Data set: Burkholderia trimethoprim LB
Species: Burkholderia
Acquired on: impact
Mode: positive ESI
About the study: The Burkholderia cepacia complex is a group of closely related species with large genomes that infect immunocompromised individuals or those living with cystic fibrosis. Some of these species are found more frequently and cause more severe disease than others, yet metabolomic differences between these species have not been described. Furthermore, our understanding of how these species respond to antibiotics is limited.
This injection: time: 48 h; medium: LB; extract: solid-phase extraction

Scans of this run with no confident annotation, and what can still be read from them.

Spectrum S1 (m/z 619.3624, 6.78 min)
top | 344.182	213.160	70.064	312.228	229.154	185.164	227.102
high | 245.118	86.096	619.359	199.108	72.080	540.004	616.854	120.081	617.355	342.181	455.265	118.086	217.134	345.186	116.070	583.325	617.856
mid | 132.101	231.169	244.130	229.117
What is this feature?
Fragments with one fitting formula: 118.086 C5H12NO2+, 72.080 C4H10N+. Formula: undetermined. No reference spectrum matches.

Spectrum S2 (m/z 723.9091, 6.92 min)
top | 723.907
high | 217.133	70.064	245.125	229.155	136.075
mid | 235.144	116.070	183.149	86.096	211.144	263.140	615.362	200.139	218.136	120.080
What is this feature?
Fragments with one fitting formula: 116.070 C5H10NO2+, 86.096 C5H12N+. Possible markers: 86.096 (leucine or isoleucine immonium). Formula: undetermined. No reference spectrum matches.

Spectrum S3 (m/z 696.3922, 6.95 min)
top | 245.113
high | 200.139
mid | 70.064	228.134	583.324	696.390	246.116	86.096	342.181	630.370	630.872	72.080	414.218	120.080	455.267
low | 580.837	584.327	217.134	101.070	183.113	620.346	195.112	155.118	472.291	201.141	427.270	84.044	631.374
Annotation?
Tentative composition C32H54N7O10+. This scan alone may not settle the call.
Peaks: 696.390: precursor; 630.370: C29H52N5O10+ (C3H2N2 lost); 414.218: C14H32N5O9+; 342.181: C19H24N3O3+; 245.113: C10H17N2O5+; 228.134: C10H18N3O3+; 217.134: C13H17N2O+; 200.139: C9H18N3O2+; 86.096: C5H12N+; 72.080: C4H10N+; 70.064: C4H8N+

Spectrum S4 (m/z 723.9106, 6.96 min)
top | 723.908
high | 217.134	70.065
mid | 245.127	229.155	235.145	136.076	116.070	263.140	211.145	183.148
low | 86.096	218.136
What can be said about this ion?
Fragments with one fitting formula: 136.076 C8H10NO+, 116.070 C5H10NO2+, 86.096 C5H12N+, 70.065 C4H8N+. Possible markers: 136.076 (tyrosine immonium), 70.065 (proline immonium). Formula: undetermined. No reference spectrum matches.

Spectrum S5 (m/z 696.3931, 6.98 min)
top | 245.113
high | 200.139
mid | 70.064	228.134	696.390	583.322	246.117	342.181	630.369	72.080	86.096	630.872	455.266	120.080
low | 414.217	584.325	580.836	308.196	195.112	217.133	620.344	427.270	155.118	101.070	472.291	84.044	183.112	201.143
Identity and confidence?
Fragments with one fitting formula: 86.096 C5H12N+. Formula: undetermined. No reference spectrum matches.

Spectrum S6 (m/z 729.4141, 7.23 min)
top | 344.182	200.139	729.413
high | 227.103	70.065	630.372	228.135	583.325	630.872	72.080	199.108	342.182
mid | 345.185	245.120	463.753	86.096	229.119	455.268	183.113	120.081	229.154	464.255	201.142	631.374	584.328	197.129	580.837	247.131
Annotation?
Fragments with one fitting formula: 86.096 C5H12N+, 72.080 C4H10N+, 70.065 C4H8N+. Possible markers: 70.065 (proline immonium). Formula: undetermined. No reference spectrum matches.

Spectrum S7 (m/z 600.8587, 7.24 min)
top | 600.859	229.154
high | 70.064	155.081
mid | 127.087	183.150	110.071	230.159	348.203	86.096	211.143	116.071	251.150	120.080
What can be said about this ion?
Fragments with one fitting formula: 155.081 C7H11N2O2+, 127.087 C6H11N2O+, 116.071 C5H10NO2+, 110.071 C5H8N3+, 86.096 C5H12N+, 70.064 C4H8N+. Possible markers: 70.064 (proline immonium). Formula: undetermined. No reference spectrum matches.

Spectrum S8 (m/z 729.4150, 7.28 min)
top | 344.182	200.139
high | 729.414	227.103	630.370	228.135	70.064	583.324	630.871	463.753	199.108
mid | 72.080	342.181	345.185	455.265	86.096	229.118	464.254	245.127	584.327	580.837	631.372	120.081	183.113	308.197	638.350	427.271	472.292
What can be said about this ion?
Fragments with one fitting formula: 86.096 C5H12N+, 72.080 C4H10N+, 70.064 C4H8N+. Possible markers: 70.064 (proline immonium). Formula: undetermined. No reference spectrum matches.
